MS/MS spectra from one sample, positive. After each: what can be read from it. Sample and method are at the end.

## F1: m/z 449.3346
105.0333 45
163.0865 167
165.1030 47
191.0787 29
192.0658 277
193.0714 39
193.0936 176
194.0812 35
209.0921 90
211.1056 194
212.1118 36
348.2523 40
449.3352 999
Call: Ion formula probably C24H46N2NaO4+. tR 8.3 min.

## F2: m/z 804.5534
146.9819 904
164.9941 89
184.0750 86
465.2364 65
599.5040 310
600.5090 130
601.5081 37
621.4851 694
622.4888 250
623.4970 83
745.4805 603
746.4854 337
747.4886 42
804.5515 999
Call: Ion C44H80NNaO8P+, likely [M+Na]+ of C44H80NO8P; structure open. tR 11.3 min.
Annotated peaks: m/z 804.5515 C44H80NNaO8P+ precursor | m/z 746.4854 C41H72NaO8P+• | m/z 745.4805 C41H71NaO8P+ (C3H9N lost) | m/z 146.9819 C2H5NaO4P+

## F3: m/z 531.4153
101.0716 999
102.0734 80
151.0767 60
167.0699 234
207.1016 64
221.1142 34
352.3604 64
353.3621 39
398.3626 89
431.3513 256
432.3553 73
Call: Small ions: 151.0767 C9H11O2+, 101.0716 C4H9N2O+. tR 10.7 min.

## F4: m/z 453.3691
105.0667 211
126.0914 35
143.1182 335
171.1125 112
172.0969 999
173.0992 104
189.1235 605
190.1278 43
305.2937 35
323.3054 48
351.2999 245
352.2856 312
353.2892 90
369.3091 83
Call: Tentative formulas, best first: C26H49N2O4+ (59% of fragment height). If right, neutral C26H48N2O4, [M+H]+. Under C26H49N2O4+: fragment formulas: 352.2856 C21H38NO3+, 189.1235 C8H17N2O3+, 172.0969 C8H14NO3+, 143.1182 C7H15N2O+, 105.0667 C3H9N2O2+. tR 8.5 min.

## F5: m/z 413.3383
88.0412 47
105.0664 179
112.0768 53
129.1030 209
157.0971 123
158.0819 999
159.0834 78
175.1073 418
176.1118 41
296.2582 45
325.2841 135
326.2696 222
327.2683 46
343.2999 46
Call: Small ions: 158.0819 C7H12NO3+, 129.1030 C6H13N2O+, 112.0768 C6H10NO+, 105.0664 C3H9N2O2+. tR 8.1 min.

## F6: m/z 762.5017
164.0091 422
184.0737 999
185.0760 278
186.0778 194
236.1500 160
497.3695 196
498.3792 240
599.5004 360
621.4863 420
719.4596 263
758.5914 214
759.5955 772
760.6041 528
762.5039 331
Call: The ion is C41H74NNaO8P+. tR 11.9 min.

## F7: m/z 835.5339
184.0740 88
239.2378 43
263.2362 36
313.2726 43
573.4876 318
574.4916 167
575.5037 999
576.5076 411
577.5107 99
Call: Tentatively the lipid PI 34:2 (C43H79O13P, [M+H]+). tR 10.6 min.
Annotated peaks: m/z 575.5037 C37H67O4+ | m/z 573.4876 C37H65O4+ | m/z 239.2378 C16H31O+

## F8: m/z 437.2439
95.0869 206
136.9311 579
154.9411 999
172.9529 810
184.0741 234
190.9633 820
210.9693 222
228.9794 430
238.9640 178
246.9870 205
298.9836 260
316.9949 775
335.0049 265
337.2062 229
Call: Unknown. tR 13.2 min.

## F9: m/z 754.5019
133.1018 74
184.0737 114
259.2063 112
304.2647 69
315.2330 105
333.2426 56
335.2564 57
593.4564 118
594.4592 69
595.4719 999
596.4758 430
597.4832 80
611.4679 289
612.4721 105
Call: Ion formula probably C41H73NO9P+. Another ion of the same compound would help confirm this. tR 8.9 min.
Annotated peaks: m/z 333.2426 C21H33O3+ | m/z 315.2330 C21H31O2+ | m/z 304.2647 C20H34NO+ | m/z 259.2063 C18H27O+ | m/z 184.0737 C5H15NO4P+ | m/z 133.1018 C10H13+

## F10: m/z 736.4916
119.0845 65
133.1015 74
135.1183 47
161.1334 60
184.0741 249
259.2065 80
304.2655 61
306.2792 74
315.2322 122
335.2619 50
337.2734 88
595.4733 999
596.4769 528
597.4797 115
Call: The ion is C41H71NO8P+. tR 8.9 min.

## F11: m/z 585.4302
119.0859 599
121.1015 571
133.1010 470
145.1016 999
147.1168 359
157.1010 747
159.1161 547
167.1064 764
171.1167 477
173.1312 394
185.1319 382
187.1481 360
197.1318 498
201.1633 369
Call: Small ions: 147.1168 C11H15+, 145.1016 C11H13+, 133.1010 C10H13+, 121.1015 C9H13+, 119.0859 C9H11+. tR 10.0 min.

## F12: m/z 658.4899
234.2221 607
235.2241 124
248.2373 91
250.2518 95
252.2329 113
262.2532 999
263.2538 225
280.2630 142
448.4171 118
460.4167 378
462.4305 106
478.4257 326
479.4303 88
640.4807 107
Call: Tentatively the lipid HexCer 30:2;O3 (C36H67NO9, [M+H]+). tR 8.9 min.
Annotated peaks: m/z 640.4807 C36H66NO8+ (H2O lost) | m/z 478.4257 C30H56NO3+ (C6H12O6 lost) | m/z 462.4305 C30H56NO2+ (C6H12O7 lost) | m/z 460.4167 C30H54NO2+ (C6H14O7 lost) | m/z 448.4171 C29H54NO2+ | m/z 262.2532 C18H32N+ | m/z 252.2329 C16H30NO+ | m/z 248.2373 C17H30N+ | m/z 234.2221 C16H28N+

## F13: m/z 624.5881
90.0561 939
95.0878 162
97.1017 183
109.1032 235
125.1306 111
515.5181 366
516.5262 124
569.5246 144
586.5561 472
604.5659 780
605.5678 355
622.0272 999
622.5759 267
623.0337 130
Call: Small ions: 97.1017 C7H13+, 90.0561 C3H8NO2+. tR 12.3 min.

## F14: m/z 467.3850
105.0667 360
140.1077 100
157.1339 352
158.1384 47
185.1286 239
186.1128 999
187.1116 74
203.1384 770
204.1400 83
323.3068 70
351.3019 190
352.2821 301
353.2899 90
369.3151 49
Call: Ion formula probably C27H51N2O4+. tR 8.8 min.
Annotated peaks: m/z 369.3151 C26H41O+ (CH10N2O3 lost) | m/z 351.3019 C21H39N2O2+ (C6H12O2 lost) | m/z 323.3068 C20H39N2O+ (C7H12O3 lost) | m/z 187.1116 C13H15O+ | m/z 186.1128 C9H16NO3+ | m/z 185.1286 C9H17N2O2+ | m/z 157.1339 C8H17N2O+ | m/z 140.1077 C8H14NO+ | m/z 105.0667 C3H9N2O2+

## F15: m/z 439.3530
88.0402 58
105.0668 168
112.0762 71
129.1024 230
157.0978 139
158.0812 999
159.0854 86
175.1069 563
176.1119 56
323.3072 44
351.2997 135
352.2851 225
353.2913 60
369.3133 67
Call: Ion C25H47N2O4+, likely [M+H]+ of C25H46N2O4; structure open. tR 8.3 min.
Annotated peaks: m/z 369.3133 C21H41N2O3+ (C4H6O lost) | m/z 352.2851 C21H38NO3+ (C4H9NO lost) | m/z 323.3072 C20H39N2O+ (C5H8O3 lost) | m/z 158.0812 C7H12NO3+ | m/z 157.0978 C7H13N2O2+ | m/z 129.1024 C6H13N2O+ | m/z 112.0762 C6H10NO+ | m/z 105.0668 C3H9N2O2+ | m/z 88.0402 C3H6NO2+

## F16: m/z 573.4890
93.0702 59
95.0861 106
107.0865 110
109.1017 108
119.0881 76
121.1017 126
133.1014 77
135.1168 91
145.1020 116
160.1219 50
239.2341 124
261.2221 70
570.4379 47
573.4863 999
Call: Small ions: 145.1020 C11H13+, 135.1168 C10H15+, 133.1014 C10H13+, 121.1017 C9H13+, 109.1017 C8H13+, 107.0865 C8H11+, 95.0861 C7H11+, 93.0702 C7H9+. tR 9.9 min.

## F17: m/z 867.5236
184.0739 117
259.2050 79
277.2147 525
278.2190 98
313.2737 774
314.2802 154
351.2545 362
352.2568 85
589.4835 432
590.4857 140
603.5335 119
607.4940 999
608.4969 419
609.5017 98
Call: No annotation. tR 8.7 min.

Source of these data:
Source given for the study: food metagenome
Instrument: maXis
Study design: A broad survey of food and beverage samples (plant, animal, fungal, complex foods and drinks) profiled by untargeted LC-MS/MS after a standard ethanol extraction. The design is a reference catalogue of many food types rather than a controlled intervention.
Run details: extract: ethanol-water (19:1); food category: food_source_plant; setting: solid material, frozen; material: Lentils_dry_cooked_NS_as_to_fat_added_in_cooking; method: C18 reverse phase UHPLC, ESI positive, Bruker maXis impact HD
Study: GFOP - Food - Beverage - Data set 1
Accession: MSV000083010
